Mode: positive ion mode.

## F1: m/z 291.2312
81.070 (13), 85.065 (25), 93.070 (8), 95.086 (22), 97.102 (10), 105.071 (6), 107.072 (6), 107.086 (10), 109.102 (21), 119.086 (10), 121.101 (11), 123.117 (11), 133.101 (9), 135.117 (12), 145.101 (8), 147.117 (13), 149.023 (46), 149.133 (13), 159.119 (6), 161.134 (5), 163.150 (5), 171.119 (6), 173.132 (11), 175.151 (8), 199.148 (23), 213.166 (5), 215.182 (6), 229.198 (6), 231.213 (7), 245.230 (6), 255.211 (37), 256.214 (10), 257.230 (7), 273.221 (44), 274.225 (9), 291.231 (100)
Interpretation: Losses from the precursor: H2O to 273.221, 2 H2O to 255.211. Small ions: 173.132 C13H17+, 149.133 C11H17+, 147.117 C11H15+, 145.101 C11H13+, 135.117 C10H15+, 133.101 C10H13+, 123.117 C9H15+, 121.101 C9H13+, 119.086 C9H11+, 109.102 C8H13+, 107.086 C8H11+, 97.102 C7H13+, 95.086 C7H11+, 93.070 C7H9+, 85.065 C5H9O+, 81.070 C6H9+. Eluted at 330 s.

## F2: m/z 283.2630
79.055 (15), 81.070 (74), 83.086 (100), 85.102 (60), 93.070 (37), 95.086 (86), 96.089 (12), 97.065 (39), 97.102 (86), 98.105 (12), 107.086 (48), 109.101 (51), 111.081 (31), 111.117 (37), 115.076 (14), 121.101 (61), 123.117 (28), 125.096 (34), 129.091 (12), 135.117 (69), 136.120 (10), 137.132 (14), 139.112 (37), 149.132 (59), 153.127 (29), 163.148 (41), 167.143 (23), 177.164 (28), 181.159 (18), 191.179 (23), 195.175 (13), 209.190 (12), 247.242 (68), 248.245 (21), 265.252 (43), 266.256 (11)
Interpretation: Likely formula C18H34O2 ([M+H]+, ion C18H35O2+). Class: Fatty Acyls. Estimated probability 0.87. Eluted at 331 s.
Peak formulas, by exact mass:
- 79.055 C6H7+
- 81.070 C6H9+
- 83.086 C6H11+
- 85.102 C6H13+
- 93.070 C7H9+
- 95.086 C7H11+
- 97.065 C6H9O+
- 97.102 C7H13+
- 107.086 C8H11+
- 109.101 C8H13+
- 111.081 C7H11O+
- 111.117 C8H15+
- 115.076 C6H11O2+
- 121.101 C9H13+
- 123.117 C9H15+
- 125.096 C8H13O+
- 129.091 C7H13O2+
- 135.117 C10H15+
- 137.132 C10H17+
- 139.112 C9H15O+
- 149.132 C11H17+
- 153.127 C10H17O+
- 167.143 C11H19O+
- 181.159 C12H21O+
- 195.175 C13H23O+
- 209.190 C14H25O+

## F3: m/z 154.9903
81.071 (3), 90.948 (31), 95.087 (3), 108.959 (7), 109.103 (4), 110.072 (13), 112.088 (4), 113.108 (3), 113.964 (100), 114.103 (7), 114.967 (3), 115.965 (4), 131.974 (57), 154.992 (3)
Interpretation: Likely inorganic or metal-containing ion. Estimated probability 0.80. Eluted at 332 s.

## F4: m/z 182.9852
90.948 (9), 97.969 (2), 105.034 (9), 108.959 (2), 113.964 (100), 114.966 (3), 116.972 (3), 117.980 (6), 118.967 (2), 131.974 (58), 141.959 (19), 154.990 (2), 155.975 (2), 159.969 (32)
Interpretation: Likely inorganic or metal-containing ion. Estimated probability 0.80. Eluted at 332 s.

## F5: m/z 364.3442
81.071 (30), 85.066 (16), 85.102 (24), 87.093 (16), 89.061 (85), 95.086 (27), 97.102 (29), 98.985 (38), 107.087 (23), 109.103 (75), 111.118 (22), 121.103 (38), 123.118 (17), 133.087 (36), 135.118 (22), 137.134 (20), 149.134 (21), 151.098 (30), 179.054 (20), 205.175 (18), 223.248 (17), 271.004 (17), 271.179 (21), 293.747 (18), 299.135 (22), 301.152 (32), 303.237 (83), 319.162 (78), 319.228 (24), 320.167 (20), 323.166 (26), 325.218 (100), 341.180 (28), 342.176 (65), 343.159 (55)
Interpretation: Small ions: 151.098 C7H11N4+, 135.118 C10H15+, 133.087 C6H13O3+, 123.118 C9H15+. Eluted at 336 s.

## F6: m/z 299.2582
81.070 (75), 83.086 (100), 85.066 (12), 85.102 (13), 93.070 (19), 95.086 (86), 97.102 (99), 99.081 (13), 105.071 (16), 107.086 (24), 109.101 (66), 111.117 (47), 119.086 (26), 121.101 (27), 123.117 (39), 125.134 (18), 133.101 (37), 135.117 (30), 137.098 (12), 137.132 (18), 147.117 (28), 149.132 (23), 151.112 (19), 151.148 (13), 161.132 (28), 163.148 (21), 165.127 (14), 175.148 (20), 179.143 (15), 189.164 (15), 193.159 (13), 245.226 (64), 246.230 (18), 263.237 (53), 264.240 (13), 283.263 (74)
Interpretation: Likely formula C18H34O3 ([M+H]+, ion C18H35O3+). Estimated probability 0.79. Eluted at 338 s.
Possible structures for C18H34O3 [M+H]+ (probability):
- FA 18:1+1O, CCCCCCCCC1OC1CCCCCCCC(=O)O (0.31)
- 10-Oxooctadecanoic acid, CCCCCCCCC(=O)CCCCCCCCC(=O)O (0.05)
- 12-Oxooctadecanoic acid, CCCCCCC(=O)CCCCCCCCCCC(=O)O (0.04)
- other (0.60)
Peak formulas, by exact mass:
- 81.070 C6H9+
- 83.086 C6H11+
- 85.102 C6H13+
- 93.070 C7H9+
- 95.086 C7H11+
- 97.102 C7H13+
- 99.081 C6H11O+
- 107.086 C8H11+
- 109.101 C8H13+
- 111.117 C8H15+
- 119.086 C9H11+
- 121.101 C9H13+
- 123.117 C9H15+
- 133.101 C10H13+
- 135.117 C10H15+
- 137.132 C10H17+
- 147.117 C11H15+
- 149.132 C11H17+
- 151.112 C10H15O+
- 151.148 C11H19+
- 161.132 C12H17+
- 163.148 C12H19+
- 245.226 C18H29+
- 263.237 C18H31O+

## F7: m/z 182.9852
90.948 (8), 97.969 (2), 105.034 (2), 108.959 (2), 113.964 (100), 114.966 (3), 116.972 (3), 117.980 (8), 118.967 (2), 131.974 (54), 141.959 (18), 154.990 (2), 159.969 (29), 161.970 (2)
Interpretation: Likely inorganic or metal-containing ion. Estimated probability 0.80. Eluted at 338 s.

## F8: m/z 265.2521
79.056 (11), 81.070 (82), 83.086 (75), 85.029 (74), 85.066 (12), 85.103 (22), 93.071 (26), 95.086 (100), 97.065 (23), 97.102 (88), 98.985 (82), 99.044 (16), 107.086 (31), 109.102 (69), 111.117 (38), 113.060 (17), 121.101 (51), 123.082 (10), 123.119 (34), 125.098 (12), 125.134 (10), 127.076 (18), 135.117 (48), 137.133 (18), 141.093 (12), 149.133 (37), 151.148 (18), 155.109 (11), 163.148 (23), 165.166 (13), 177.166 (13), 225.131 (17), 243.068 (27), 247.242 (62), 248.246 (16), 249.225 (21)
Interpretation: Losses from the precursor: H2O to 247.242. Small ions: 163.148 C12H19+, 151.148 C11H19+, 149.133 C11H17+, 137.133 C10H17+, 135.117 C10H15+, 121.101 C9H13+, 111.117 C8H15+, 109.102 C8H13+, 107.086 C8H11+, 97.102 C7H13+, 97.065 C6H9O+, 95.086 C7H11+, 83.086 C6H11+, 81.070 C6H9+. Eluted at 338 s.

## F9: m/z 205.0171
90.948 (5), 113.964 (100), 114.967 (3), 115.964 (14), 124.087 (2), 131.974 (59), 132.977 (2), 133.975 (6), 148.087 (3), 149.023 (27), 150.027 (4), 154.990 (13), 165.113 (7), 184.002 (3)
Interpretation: Likely iron adduct ion: FeC7H9N4+. Estimated probability 0.77. Eluted at 339 s.

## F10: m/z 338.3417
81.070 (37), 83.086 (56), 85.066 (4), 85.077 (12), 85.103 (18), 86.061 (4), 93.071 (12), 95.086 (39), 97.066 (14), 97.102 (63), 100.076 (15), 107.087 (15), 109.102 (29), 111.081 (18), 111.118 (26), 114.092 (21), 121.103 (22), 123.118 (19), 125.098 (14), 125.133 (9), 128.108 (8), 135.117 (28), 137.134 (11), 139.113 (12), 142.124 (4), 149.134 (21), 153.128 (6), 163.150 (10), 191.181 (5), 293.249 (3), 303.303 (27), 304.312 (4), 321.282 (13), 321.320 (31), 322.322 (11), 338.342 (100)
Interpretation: Likely formula C22H43NO ([M+H]+, ion C22H44NO+). Class: Fatty Acyls. Estimated probability 0.97. Eluted at 342 s.
Peak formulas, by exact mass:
- 81.070 C6H9+
- 83.086 C6H11+
- 86.061 C4H8NO+
- 95.086 C7H11+
- 97.102 C7H13+
- 100.076 C5H10NO+
- 109.102 C8H13+
- 111.081 C7H11O+
- 114.092 C6H12NO+
- 125.133 C9H17+
- 128.108 C7H14NO+
- 135.117 C10H15+
- 137.134 C10H17+
- 142.124 C8H16NO+
- 153.128 C10H17O+
- 338.342 precursor

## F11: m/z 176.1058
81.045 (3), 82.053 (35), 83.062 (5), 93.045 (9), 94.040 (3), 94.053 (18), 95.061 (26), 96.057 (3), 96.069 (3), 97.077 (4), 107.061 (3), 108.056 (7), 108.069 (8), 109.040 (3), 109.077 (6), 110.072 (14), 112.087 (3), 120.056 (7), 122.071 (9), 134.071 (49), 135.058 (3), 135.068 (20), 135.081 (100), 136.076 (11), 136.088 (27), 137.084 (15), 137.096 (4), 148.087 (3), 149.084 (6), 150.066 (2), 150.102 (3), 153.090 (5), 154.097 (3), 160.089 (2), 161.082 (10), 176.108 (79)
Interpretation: Small ions: 136.076 C8H10NO+, 135.081 C9H11O+, 134.071 C7H8N3+, 122.071 C6H8N3+, 120.056 C6H6N3+, 110.072 C5H8N3+, 109.077 C6H9N2+, 108.056 C5H6N3+. Eluted at 347 s.

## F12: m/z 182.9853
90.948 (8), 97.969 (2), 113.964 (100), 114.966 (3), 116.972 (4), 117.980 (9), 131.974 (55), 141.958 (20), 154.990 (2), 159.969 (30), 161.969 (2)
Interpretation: Likely inorganic or metal-containing ion. Estimated probability 0.80. Eluted at 350 s.

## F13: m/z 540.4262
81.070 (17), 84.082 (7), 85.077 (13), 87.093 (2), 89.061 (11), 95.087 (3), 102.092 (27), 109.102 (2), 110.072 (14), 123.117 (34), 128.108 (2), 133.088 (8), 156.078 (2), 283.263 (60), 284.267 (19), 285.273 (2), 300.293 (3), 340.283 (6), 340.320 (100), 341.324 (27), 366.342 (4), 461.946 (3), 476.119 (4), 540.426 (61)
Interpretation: Likely formula C31H57NO6 ([M+H]+, ion C31H58NO6+). Eluted at 352 s.

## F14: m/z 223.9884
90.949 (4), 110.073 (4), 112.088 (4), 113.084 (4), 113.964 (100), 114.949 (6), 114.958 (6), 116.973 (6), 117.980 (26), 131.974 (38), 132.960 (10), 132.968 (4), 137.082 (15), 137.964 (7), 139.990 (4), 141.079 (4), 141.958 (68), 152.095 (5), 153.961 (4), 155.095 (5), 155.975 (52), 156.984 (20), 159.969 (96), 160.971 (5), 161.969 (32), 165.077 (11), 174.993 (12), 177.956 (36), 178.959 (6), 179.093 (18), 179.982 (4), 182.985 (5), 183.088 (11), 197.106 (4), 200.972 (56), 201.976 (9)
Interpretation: Likely inorganic or metal-containing ion. Estimated probability 0.80. Eluted at 353 s.

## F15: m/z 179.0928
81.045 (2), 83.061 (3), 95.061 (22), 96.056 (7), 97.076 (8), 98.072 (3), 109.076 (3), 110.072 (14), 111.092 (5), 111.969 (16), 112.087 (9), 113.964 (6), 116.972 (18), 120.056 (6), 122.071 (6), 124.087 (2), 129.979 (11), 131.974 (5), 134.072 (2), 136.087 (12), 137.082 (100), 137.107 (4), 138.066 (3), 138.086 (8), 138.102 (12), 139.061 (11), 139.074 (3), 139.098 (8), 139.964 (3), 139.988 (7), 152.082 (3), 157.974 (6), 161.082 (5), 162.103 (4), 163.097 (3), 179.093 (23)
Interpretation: Likely formula C8H10N4O ([M+H]+, ion C8H11N4O+). Estimated probability 0.83. Eluted at 354 s.
Peak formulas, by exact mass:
- 95.061 C5H7N2+
- 96.056 C4H6N3+
- 97.076 C5H9N2+
- 110.072 C5H8N3+
- 111.092 C6H11N2+
- 112.087 C5H10N3+
- 120.056 C6H6N3+
- 122.071 C6H8N3+
- 136.087 C7H10N3+
- 137.082 C6H9N4+
- 139.061 C5H7N4O+
- 161.082 C8H9N4+
- 179.093 precursor

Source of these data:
Organism: Homo sapiens
Acquired on: Q Exactive
Preparation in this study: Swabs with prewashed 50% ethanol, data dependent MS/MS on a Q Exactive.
Extract: 50% ethanol swab
Material: skin or object surface swab
Dataset: MS Group 4 Person 4.1 through 4.4
Accession: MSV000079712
